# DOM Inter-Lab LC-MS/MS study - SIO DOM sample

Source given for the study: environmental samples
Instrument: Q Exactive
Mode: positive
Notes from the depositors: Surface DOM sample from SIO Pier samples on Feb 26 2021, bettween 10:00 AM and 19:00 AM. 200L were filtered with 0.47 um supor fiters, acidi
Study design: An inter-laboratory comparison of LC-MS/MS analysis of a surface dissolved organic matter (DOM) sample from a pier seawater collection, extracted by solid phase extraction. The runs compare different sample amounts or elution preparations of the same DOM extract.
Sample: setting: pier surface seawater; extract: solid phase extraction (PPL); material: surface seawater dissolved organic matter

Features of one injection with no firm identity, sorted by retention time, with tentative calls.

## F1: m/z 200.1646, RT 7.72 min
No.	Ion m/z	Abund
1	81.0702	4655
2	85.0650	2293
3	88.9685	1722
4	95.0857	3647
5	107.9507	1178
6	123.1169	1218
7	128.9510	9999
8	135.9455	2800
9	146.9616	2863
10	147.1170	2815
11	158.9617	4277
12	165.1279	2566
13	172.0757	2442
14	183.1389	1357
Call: Ion formula probably C11H22NO2+. Much of the strong signal is not assigned to this ion.

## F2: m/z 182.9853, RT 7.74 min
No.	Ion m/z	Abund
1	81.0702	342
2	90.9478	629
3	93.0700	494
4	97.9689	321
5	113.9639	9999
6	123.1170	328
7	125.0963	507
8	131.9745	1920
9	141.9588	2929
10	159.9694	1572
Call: Likely inorganic or metal-containing ion. Estimated probability 0.80.

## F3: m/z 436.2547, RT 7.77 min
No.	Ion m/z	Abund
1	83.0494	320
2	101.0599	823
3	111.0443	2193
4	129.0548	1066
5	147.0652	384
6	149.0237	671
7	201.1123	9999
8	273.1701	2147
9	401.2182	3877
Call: Likely (AA-BD)2 linear, O=C(O)CCCCC(=O)OCCCCOC(=O)CCCCC(=O)OCCCCO or a close isomer (C20H34O9, [M+NH4]+). Estimated probability 0.72.
Candidates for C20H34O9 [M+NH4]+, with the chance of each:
(AA-BD)2 linear, O=C(O)CCCCC(=O)OCCCCOC(=O)CCCCC(=O)OCCCCO, p=0.11
O=C(O)CCCCC(=O)OCCCCOCCCCOC(=O)CCCCC(=O)O (in silico), p=0.03
other, p=0.86
Peaks:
101.0599: C5H9O2+
111.0443: C6H7O2+
129.0548: C6H9O3+
149.0237: C8H5O3+
201.1123: C10H17O4+
273.1701: C14H25O5+
401.2182: C20H33O8+

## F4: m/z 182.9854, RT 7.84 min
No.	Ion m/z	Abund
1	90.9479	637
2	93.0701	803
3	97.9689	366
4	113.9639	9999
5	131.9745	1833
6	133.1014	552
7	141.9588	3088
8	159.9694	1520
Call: Likely inorganic or metal-containing ion. Estimated probability 0.80.

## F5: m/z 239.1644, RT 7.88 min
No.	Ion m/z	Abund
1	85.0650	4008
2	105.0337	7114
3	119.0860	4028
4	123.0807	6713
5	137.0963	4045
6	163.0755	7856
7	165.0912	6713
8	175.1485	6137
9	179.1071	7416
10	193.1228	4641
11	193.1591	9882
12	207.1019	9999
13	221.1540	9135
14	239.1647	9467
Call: Ion C14H23O3+, likely [M+H]+ of C14H22O3; structure open. Estimated probability 0.72.
Peaks:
85.0650: C5H9O+
105.0337: C7H5O+
119.0860: C9H11+
123.0807: C8H11O+
137.0963: C9H13O+
165.0912: C10H13O2+
175.1485: C13H19+
179.1071: C11H15O2+
193.1228: C12H17O2+
193.1591: C13H21O+
221.1540: C14H21O2+
239.1647: precursor

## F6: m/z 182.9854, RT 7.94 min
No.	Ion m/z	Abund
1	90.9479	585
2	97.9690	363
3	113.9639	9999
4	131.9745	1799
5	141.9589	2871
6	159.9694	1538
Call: Likely inorganic or metal-containing ion. Estimated probability 0.80.

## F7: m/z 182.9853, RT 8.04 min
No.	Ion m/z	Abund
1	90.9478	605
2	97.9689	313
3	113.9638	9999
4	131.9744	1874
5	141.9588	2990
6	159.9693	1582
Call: Likely inorganic or metal-containing ion. Estimated probability 0.80.

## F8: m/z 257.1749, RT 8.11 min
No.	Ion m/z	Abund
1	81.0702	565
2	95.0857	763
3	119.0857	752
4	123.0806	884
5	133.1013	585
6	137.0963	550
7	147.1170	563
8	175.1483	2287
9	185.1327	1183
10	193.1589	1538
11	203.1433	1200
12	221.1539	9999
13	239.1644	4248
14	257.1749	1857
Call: A weak lead: FA 14:2;O2, C14H24O4, [M+H]+. Estimated probability 0.64.
Peaks:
81.0702: C6H9+
95.0857: C7H11+
119.0857: C9H11+
123.0806: C8H11O+
133.1013: C10H13+
137.0963: C9H13O+
147.1170: C11H15+
175.1483: C13H19+
185.1327: C14H17+
193.1589: C13H21O+
203.1433: C14H19O+
221.1539: C14H21O2+
239.1644: C14H23O3+
257.1749: precursor

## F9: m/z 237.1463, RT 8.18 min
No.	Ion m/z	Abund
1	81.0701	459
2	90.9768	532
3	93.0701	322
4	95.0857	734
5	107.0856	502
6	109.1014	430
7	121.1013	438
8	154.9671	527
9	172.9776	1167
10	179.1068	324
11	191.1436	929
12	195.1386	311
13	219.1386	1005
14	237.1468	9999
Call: Ion C12H22NaO3+, likely [M+Na]+ of C12H22O3; structure open. Another ion of the same compound would help confirm this. Estimated probability 0.83.
Peaks:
81.0701: C6H9+
93.0701: C7H9+
95.0857: C7H11+
107.0856: C8H11+
109.1014: C8H13+
121.1013: C9H13+
195.1386: C12H19O2+
237.1468: precursor

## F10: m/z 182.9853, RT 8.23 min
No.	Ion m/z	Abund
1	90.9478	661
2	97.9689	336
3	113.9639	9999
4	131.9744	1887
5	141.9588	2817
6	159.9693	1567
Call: Likely inorganic or metal-containing ion. Estimated probability 0.80.

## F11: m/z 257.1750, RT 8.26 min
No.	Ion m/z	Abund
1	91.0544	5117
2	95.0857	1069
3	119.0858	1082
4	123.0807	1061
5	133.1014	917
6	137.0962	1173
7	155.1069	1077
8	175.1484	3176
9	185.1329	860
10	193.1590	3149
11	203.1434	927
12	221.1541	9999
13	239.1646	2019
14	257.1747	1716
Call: A weak lead: FA 14:2;O2, C14H24O4, [M+H]+. Estimated probability 0.64.
Peaks:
91.0544: C7H7+
95.0857: C7H11+
119.0858: C9H11+
123.0807: C8H11O+
133.1014: C10H13+
137.0962: C9H13O+
155.1069: C9H15O2+
175.1484: C13H19+
185.1329: C14H17+
193.1590: C13H21O+
203.1434: C14H19O+
221.1541: C14H21O2+
239.1646: C14H23O3+
257.1747: precursor

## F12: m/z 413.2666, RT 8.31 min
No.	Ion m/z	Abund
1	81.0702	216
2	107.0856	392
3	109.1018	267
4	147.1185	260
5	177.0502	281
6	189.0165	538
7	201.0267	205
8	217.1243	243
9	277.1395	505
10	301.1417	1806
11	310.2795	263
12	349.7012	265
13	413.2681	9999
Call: [M+Na]+ of C24H38O4; a weak lead is Dioctyl Phthalate, CCCCCCCCOC(=O)c1ccccc1C(=O)OCCCCCCCC or something close to it. Class: Benzene and substituted derivatives. Estimated probability 0.63.
Candidates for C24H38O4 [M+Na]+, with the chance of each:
Dioctyl Phthalate, CCCCCCCCOC(=O)c1ccccc1C(=O)OCCCCCCCC, p=0.43
Diisooctyl phthalate, CC(C)CCCCCOC(=O)c1ccccc1C(=O)OCCCCCC(C)C, p=0.10
CCCCCCC(C)OC(=O)c1ccccc1C(=O)OC(C)CCCCCC, p=0.04
other, p=0.43
Peaks:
81.0702: C6H9+
107.0856: C8H11+
109.1018: C8H13+
189.0165: C8H6NaO4+
301.1417: C16H22NaO4+
413.2681: precursor

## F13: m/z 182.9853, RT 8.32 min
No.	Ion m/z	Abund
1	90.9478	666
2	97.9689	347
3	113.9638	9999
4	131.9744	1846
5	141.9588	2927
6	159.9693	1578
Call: Likely inorganic or metal-containing ion. Estimated probability 0.80.

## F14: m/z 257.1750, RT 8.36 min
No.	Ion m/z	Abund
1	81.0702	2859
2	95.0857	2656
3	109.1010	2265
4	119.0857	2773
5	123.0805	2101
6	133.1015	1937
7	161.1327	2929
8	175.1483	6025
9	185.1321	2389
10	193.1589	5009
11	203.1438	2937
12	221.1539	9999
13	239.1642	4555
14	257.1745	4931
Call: A weak lead: FA 14:2;O2, C14H24O4, [M+H]+. Estimated probability 0.65.
Peaks:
81.0702: C6H9+
95.0857: C7H11+
109.1010: C8H13+
119.0857: C9H11+
123.0805: C8H11O+
133.1015: C10H13+
161.1327: C12H17+
175.1483: C13H19+
185.1321: C14H17+
193.1589: C13H21O+
203.1438: C14H19O+
221.1539: C14H21O2+
239.1642: C14H23O3+
257.1745: precursor

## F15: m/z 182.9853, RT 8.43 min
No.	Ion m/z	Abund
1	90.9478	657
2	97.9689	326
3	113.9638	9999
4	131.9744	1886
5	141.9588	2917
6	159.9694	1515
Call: Likely inorganic or metal-containing ion. Estimated probability 0.80.
